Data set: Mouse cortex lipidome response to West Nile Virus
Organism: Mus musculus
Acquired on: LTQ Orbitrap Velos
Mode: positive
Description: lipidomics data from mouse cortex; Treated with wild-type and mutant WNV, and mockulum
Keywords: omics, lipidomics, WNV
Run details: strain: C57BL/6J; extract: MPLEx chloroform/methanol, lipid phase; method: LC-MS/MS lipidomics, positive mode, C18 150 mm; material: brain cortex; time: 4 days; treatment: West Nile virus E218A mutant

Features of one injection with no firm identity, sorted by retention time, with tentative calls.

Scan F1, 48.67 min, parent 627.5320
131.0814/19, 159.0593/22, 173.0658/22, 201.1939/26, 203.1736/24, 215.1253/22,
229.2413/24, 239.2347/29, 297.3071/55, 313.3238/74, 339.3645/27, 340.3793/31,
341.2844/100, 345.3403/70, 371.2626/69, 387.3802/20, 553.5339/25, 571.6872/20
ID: Tentative composition C41H71O4+.

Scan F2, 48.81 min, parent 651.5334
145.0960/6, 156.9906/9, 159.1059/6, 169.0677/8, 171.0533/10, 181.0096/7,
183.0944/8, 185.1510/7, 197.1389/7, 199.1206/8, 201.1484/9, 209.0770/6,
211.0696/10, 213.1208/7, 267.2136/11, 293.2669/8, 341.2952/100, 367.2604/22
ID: The ion is C43H71O4+. A better scan would help confirm this. Some main peaks are unassigned, so the spectrum may be mixed.

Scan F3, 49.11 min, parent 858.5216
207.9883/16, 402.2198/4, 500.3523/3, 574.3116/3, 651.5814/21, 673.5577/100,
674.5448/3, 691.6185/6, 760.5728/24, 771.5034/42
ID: The ion is C46H78NNaO10P+. A better scan would help confirm this.
